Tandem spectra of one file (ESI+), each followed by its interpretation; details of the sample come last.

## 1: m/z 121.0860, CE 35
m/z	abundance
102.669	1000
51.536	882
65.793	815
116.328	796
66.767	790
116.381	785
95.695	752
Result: The ion is C5H13O3+. This scan alone may not settle the call. Much of the strong signal is not assigned to this ion. RT = 857 s

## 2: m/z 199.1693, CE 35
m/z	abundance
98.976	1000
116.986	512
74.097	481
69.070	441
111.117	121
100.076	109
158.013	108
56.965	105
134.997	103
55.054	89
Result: Ion formula probably C12H23O2+. Much of the strong signal is not assigned to this ion. The spectrum may be mixed. RT = 857 s

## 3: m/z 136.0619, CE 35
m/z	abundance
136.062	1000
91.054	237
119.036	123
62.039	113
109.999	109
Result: Ion formula probably C5H6N5+. The spectrum may be mixed. RT = 857 s

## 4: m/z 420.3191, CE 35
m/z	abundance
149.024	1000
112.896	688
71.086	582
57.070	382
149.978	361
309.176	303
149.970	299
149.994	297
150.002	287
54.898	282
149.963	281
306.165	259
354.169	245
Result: The ion is C26H43O4+. The selected precursor is its M+1 isotope peak. RT = 858 s

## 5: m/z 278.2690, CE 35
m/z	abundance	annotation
59.050	1000	C3H7O+
103.076	694	C5H11O2+
57.070	384	C4H9+
71.086	313	C5H11+
85.102	270	C6H13+
149.024	136
121.086	121	C5H13O3+
Result: [M+NH4]+ of C15H32O3; a weak lead is 1-[2-(2-methoxyethoxy)ethoxy]decane, CCCCCCCCCCOCCOCCOC or something close to it. RT = 858 s.
Structure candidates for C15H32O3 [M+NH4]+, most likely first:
- 1-[2-(2-methoxyethoxy)ethoxy]decane, CCCCCCCCCCOCCOCCOC (52%)
- 2-(1-decoxypropan-2-yloxy)ethanol, CCCCCCCCCCOCC(C)OCCO (4%)
- other (44%)

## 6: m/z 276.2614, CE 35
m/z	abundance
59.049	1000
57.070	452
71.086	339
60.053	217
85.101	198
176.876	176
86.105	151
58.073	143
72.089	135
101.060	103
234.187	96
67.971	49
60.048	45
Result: C16H35O3+; most likely C16H34O3 as [M+H]+. No structure assigned. The selected precursor is its M+1 isotope peak. RT = 858 s

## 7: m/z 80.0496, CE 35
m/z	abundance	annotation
80.050	1000	C5H6N+ precursor
53.039	87	C4H5+
52.608	14
Result: The ion is C5H6N+. This scan alone may not settle the call. RT = 859 s

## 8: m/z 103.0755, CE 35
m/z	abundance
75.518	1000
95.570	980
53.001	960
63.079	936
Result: The ion is C5H11O2+. This scan alone may not settle the call. Much of the strong signal is not assigned to this ion. RT = 859 s

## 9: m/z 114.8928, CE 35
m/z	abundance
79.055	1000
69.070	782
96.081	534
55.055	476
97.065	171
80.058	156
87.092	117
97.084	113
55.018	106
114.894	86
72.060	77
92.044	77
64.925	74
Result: Not annotated. The spectrum may be mixed. RT = 859 s

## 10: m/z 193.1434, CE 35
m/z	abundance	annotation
59.050	1000	C3H7O+
86.642	40
Result: The ion is C9H21O4+. RT = 860 s

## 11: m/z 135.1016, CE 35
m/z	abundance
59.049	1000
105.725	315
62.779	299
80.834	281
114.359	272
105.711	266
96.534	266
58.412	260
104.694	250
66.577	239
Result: The ion is C6H15O3+. This scan alone may not settle the call. Much of the strong signal is not assigned to this ion. RT = 860 s

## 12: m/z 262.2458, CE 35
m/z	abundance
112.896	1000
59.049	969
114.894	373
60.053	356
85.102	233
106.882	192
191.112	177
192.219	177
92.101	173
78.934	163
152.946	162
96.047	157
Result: The ion is C15H33O3+. The selected precursor is its M+1 isotope peak. RT = 860 s

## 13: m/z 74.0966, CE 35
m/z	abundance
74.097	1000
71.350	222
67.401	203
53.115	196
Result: Ion formula probably C4H12N+. This scan alone may not settle the call. RT = 861 s

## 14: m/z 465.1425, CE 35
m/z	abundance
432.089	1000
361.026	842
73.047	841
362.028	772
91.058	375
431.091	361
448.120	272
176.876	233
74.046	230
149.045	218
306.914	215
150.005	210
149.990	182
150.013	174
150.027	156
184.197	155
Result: Reads as metal adduct ion. RT = 861 s

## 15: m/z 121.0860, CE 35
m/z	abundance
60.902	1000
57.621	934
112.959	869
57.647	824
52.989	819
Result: Ion formula probably C5H13O3+. Much of the strong signal is not assigned to this ion. RT = 862 s

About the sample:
Sample origin: Vibrio cholerae
Acquired on: Thermo Fusion Orbitrap
Study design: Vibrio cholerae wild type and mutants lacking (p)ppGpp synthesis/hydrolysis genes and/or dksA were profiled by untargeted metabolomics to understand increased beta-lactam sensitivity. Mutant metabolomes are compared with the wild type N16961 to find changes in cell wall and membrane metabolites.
Sample metadata: material: bacterial cells; strain: N16961 background; method: hilic pos; factor: mutanat; sample source: Bacterial origin
Title: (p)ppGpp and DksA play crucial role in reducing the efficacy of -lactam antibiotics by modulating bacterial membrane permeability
